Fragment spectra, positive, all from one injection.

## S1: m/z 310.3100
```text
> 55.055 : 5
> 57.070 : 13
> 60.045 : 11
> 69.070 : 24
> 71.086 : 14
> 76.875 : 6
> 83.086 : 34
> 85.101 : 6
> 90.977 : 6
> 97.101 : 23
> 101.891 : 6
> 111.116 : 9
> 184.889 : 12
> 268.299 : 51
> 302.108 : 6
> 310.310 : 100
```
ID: Precursor loses C2H2O to 268.299. Fragments: 97.101 C7H13+, 83.086 C6H11+, 71.086 C5H11+, 69.070 C5H9+. Composition C20H40NO+; not identified further. (p = 1.00). Retention time: 11.8 min.
Structure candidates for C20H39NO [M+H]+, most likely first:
- N-[(Z)-octadec-9-enyl]acetamide, CCCCCCCCC=CCCCCCCCCNC(C)=O 30%
- not listed 70%

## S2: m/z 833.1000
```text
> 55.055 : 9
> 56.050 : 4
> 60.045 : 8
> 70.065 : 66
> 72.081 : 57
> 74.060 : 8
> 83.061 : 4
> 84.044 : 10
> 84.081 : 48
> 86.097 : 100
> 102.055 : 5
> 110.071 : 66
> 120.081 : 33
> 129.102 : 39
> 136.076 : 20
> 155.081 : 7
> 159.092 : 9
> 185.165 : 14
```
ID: By mass alone: 110.071 C5H8N3+, 86.097 C5H12N+, 84.081 C5H10N+, 72.081 C4H10N+, 70.065 C4H8N+. Often a marker: 110.071 (histidine immonium), 86.097 (leucine or isoleucine immonium), 84.081 (lysine or pipecolate immonium); isomers are possible. Retention time: 5.5 min.

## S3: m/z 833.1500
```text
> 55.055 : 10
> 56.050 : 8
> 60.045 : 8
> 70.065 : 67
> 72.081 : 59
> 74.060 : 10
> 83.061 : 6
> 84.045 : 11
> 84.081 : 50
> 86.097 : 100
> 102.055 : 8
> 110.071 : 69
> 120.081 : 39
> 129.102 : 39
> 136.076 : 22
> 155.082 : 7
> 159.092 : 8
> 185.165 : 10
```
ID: By mass alone: 110.071 C5H8N3+, 86.097 C5H12N+, 84.081 C5H10N+, 72.081 C4H10N+, 70.065 C4H8N+. Often a marker: 110.071 (histidine immonium), 86.097 (leucine or isoleucine immonium), 84.081 (lysine or pipecolate immonium); isomers are possible. Retention time: 5.0 min.

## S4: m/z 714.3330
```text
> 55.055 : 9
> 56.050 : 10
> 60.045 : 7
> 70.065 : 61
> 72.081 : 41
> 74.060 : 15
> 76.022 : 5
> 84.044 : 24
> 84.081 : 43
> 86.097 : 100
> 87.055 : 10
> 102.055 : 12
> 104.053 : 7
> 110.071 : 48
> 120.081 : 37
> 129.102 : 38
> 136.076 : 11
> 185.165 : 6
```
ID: By mass alone: 110.071 C5H8N3+, 86.097 C5H12N+, 84.081 C5H10N+, 72.081 C4H10N+, 70.065 C4H8N+. Often a marker: 110.071 (histidine immonium), 86.097 (leucine or isoleucine immonium), 84.081 (lysine or pipecolate immonium); isomers are possible. Retention time: 5.6 min.

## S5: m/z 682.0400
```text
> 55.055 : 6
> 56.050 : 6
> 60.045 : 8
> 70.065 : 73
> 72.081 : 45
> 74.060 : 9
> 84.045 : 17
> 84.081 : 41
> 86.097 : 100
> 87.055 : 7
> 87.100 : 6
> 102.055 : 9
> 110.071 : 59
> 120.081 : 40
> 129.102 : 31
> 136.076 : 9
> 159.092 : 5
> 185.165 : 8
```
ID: By mass alone: 110.071 C5H8N3+, 86.097 C5H12N+, 84.081 C5H10N+, 72.081 C4H10N+, 70.065 C4H8N+. Often a marker: 110.071 (histidine immonium), 86.097 (leucine or isoleucine immonium), 84.081 (lysine or pipecolate immonium); isomers are possible. Retention time: 5.4 min.

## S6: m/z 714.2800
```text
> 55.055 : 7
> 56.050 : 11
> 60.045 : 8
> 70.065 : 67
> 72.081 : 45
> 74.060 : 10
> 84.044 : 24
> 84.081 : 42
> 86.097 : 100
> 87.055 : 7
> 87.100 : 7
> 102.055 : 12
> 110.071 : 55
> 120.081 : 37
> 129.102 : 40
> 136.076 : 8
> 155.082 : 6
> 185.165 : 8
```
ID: By mass alone: 110.071 C5H8N3+, 86.097 C5H12N+, 84.081 C5H10N+, 72.081 C4H10N+, 70.065 C4H8N+. Often a marker: 110.071 (histidine immonium), 86.097 (leucine or isoleucine immonium), 84.081 (lysine or pipecolate immonium); isomers are possible. Retention time: 5.4 min.

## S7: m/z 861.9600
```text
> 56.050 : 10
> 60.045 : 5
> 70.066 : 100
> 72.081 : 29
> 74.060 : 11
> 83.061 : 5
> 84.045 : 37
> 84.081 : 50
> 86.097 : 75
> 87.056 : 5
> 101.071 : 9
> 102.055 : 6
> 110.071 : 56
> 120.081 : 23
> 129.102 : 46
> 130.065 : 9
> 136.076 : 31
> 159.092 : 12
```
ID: By mass alone: 129.102 C6H13N2O+, 110.071 C5H8N3+, 86.097 C5H12N+, 84.081 C5H10N+, 70.066 C4H8N+. Often a marker: 110.071 (histidine immonium), 86.097 (leucine or isoleucine immonium), 84.081 (lysine or pipecolate immonium); isomers are possible. Retention time: 5.0 min.

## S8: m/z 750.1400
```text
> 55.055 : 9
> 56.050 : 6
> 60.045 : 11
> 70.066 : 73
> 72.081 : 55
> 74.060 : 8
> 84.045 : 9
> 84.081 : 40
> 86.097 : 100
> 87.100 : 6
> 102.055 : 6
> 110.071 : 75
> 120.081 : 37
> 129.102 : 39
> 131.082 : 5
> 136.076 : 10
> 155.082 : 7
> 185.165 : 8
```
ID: By mass alone: 110.071 C5H8N3+, 86.097 C5H12N+, 84.081 C5H10N+, 72.081 C4H10N+, 70.066 C4H8N+. Often a marker: 110.071 (histidine immonium), 86.097 (leucine or isoleucine immonium), 84.081 (lysine or pipecolate immonium); isomers are possible. Retention time: 5.0 min.

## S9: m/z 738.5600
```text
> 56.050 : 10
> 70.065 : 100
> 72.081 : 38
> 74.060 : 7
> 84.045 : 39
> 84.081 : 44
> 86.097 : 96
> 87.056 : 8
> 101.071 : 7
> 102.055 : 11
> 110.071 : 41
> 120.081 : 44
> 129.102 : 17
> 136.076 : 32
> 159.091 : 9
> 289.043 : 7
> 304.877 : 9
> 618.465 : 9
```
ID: By mass alone: 120.081 C8H10N+, 110.071 C5H8N3+, 86.097 C5H12N+, 84.081 C5H10N+, 70.065 C4H8N+. Often a marker: 120.081 (phenylalanine immonium), 110.071 (histidine immonium), 86.097 (leucine or isoleucine immonium); isomers are possible. Tentative formulas, best first: C41H76N3O8+, score 0.11. Retention time: 5.0 min.

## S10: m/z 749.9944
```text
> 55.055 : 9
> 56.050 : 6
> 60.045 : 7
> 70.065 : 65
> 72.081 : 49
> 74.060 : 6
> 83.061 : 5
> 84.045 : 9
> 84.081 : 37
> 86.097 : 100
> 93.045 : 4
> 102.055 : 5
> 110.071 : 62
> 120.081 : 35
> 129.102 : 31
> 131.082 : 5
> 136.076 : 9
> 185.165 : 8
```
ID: By mass alone: 110.071 C5H8N3+, 86.097 C5H12N+, 84.081 C5H10N+, 72.081 C4H10N+, 70.065 C4H8N+. Often a marker: 110.071 (histidine immonium), 86.097 (leucine or isoleucine immonium), 84.081 (lysine or pipecolate immonium); isomers are possible. Retention time: 5.2 min.

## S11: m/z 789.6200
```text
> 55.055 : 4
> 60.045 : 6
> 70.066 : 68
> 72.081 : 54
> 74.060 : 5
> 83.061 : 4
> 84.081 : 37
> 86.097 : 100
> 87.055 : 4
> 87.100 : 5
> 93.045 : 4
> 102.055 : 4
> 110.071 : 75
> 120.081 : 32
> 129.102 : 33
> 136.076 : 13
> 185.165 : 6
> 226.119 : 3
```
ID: By mass alone: 110.071 C5H8N3+, 86.097 C5H12N+, 84.081 C5H10N+, 72.081 C4H10N+, 70.066 C4H8N+. Often a marker: 110.071 (histidine immonium), 86.097 (leucine or isoleucine immonium), 84.081 (lysine or pipecolate immonium); isomers are possible. Retention time: 5.7 min.

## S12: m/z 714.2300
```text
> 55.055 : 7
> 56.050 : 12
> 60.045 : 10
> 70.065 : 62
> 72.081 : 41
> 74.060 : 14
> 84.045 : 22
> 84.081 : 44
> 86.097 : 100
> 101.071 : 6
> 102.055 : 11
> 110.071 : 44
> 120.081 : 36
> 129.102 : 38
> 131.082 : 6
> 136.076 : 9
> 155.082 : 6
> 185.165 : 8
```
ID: By mass alone: 110.071 C5H8N3+, 86.097 C5H12N+, 84.081 C5H10N+, 72.081 C4H10N+, 70.065 C4H8N+. Often a marker: 110.071 (histidine immonium), 86.097 (leucine or isoleucine immonium), 84.081 (lysine or pipecolate immonium); isomers are possible. Tentative formulas, best first: C37H36N3O12+, score 0.13. Retention time: 5.6 min.

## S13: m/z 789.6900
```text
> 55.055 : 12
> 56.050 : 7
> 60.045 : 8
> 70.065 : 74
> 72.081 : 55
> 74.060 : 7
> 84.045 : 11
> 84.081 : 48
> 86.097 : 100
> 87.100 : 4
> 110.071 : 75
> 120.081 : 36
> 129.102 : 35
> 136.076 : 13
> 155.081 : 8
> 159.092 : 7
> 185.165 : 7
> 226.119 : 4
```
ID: By mass alone: 110.071 C5H8N3+, 86.097 C5H12N+, 84.081 C5H10N+, 72.081 C4H10N+, 70.065 C4H8N+. Often a marker: 110.071 (histidine immonium), 86.097 (leucine or isoleucine immonium), 84.081 (lysine or pipecolate immonium); isomers are possible. Retention time: 5.5 min.

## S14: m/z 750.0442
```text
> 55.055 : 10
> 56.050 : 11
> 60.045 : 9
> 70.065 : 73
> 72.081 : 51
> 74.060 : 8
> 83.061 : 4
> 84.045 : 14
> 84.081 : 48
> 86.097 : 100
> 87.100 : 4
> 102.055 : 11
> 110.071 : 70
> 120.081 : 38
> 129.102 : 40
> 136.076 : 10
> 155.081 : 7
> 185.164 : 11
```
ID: By mass alone: 110.071 C5H8N3+, 86.097 C5H12N+, 84.081 C5H10N+, 72.081 C4H10N+, 70.065 C4H8N+. Often a marker: 110.071 (histidine immonium), 86.097 (leucine or isoleucine immonium), 84.081 (lysine or pipecolate immonium); isomers are possible. Retention time: 5.5 min.

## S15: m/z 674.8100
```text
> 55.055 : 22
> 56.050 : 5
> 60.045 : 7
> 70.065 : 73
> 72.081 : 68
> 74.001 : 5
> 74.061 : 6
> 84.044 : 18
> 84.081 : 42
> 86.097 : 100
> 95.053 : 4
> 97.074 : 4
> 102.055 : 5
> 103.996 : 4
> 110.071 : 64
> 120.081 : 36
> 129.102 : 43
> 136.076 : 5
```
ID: By mass alone: 129.102 C6H13N2O+, 110.071 C5H8N3+, 86.097 C5H12N+, 72.081 C4H10N+, 70.065 C4H8N+. Often a marker: 110.071 (histidine immonium), 86.097 (leucine or isoleucine immonium), 70.065 (proline immonium); isomers are possible. Retention time: 5.2 min.

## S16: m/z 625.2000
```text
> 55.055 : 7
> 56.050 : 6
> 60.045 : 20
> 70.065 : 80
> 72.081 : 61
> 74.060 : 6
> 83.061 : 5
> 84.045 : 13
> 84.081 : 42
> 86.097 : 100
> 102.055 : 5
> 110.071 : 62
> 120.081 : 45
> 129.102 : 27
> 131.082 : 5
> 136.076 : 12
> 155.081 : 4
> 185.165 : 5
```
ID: By mass alone: 120.081 C8H10N+, 110.071 C5H8N3+, 86.097 C5H12N+, 72.081 C4H10N+, 70.065 C4H8N+. Often a marker: 120.081 (phenylalanine immonium), 110.071 (histidine immonium), 86.097 (leucine or isoleucine immonium); isomers are possible. Retention time: 5.4 min.

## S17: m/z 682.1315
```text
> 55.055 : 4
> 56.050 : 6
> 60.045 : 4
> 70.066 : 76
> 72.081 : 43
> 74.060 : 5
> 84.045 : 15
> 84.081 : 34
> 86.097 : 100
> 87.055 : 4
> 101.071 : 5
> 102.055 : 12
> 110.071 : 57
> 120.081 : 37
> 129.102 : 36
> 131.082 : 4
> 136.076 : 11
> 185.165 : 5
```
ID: By mass alone: 120.081 C8H10N+, 110.071 C5H8N3+, 86.097 C5H12N+, 72.081 C4H10N+, 70.066 C4H8N+. Often a marker: 120.081 (phenylalanine immonium), 110.071 (histidine immonium), 86.097 (leucine or isoleucine immonium); isomers are possible. Retention time: 5.7 min.

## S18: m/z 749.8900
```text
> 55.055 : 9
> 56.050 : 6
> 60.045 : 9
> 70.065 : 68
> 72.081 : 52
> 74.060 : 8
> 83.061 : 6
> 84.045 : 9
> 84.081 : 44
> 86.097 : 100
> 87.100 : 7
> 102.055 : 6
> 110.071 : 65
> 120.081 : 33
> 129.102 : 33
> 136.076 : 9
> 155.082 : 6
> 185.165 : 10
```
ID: By mass alone: 110.071 C5H8N3+, 86.097 C5H12N+, 84.081 C5H10N+, 72.081 C4H10N+, 70.065 C4H8N+. Often a marker: 110.071 (histidine immonium), 86.097 (leucine or isoleucine immonium), 84.081 (lysine or pipecolate immonium); isomers are possible. Retention time: 5.2 min.

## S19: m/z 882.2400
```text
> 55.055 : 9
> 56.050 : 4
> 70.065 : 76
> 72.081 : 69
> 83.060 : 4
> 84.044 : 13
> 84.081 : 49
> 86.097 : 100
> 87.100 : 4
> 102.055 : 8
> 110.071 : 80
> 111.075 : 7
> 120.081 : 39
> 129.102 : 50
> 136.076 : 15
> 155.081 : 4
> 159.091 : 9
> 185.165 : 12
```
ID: By mass alone: 129.102 C6H13N2O+, 110.071 C5H8N3+, 86.097 C5H12N+, 72.081 C4H10N+, 70.065 C4H8N+. Often a marker: 110.071 (histidine immonium), 86.097 (leucine or isoleucine immonium), 70.065 (proline immonium); isomers are possible. Retention time: 5.3 min.

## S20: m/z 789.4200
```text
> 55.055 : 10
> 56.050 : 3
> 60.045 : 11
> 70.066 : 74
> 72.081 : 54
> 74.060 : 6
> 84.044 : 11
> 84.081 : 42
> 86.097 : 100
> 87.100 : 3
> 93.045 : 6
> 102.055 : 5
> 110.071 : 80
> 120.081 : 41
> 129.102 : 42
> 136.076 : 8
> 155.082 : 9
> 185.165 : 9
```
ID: By mass alone: 110.071 C5H8N3+, 86.097 C5H12N+, 84.081 C5H10N+, 72.081 C4H10N+, 70.066 C4H8N+. Often a marker: 110.071 (histidine immonium), 86.097 (leucine or isoleucine immonium), 84.081 (lysine or pipecolate immonium); isomers are possible. Retention time: 5.4 min.

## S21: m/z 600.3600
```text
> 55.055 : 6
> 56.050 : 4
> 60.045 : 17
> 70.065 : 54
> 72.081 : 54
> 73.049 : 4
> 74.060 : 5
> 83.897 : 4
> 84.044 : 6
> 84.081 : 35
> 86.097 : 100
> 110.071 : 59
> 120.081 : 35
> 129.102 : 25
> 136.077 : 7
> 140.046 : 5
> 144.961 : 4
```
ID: Tentative formulas, best first: C28H50N5O9+, score 0.55. If right, neutral C28H49N5O9, [M+H]+. Under C28H50N5O9+: assigned ions: 120.081 C8H10N+, 110.071 C5H8N3+, 86.097 C5H12N+, 84.081 C5H10N+, 72.081 C4H10N+, 70.065 C4H8N+. Retention time: 5.2 min.

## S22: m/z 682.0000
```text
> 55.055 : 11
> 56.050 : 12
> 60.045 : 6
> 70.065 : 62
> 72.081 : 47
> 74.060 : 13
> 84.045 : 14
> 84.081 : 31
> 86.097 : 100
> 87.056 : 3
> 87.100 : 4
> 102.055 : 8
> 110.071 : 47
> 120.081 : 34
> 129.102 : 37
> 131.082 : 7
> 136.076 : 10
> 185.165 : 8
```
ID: By mass alone: 129.102 C6H13N2O+, 110.071 C5H8N3+, 86.097 C5H12N+, 72.081 C4H10N+, 70.065 C4H8N+. Often a marker: 110.071 (histidine immonium), 86.097 (leucine or isoleucine immonium), 70.065 (proline immonium); isomers are possible. Retention time: 5.5 min.

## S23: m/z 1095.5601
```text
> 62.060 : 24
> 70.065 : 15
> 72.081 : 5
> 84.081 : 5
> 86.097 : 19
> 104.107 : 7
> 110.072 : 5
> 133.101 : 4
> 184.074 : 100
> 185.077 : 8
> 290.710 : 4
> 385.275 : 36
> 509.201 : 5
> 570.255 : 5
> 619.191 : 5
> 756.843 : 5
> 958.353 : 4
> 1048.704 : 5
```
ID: By mass alone: 104.107 C5H14NO+, 86.097 C5H12N+, 72.081 C4H10N+, 70.065 C4H8N+, 62.060 C2H8NO+. Often a marker: 70.065 (proline immonium); isomers are possible. Retention time: 6.0 min.

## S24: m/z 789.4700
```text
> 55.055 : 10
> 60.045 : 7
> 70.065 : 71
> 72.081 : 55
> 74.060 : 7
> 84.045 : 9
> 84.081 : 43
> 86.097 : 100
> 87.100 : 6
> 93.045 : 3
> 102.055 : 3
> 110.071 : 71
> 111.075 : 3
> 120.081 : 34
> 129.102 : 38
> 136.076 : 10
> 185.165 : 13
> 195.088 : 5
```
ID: By mass alone: 110.071 C5H8N3+, 86.097 C5H12N+, 84.081 C5H10N+, 72.081 C4H10N+, 70.065 C4H8N+. Often a marker: 110.071 (histidine immonium), 86.097 (leucine or isoleucine immonium), 84.081 (lysine or pipecolate immonium); isomers are possible. Retention time: 5.4 min.

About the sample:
Organism: Mus musculus
MS platform: Q Exactive
Preparation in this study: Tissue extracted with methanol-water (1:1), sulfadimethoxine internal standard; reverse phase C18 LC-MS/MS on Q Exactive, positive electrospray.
Run details: material: liver; extract: methanol-water (1:1); method: reverse phase C18, positive ESI, Q Exactive
Study: ABX 3D Mouse Plates 1-16
Keywords: 3DMouse
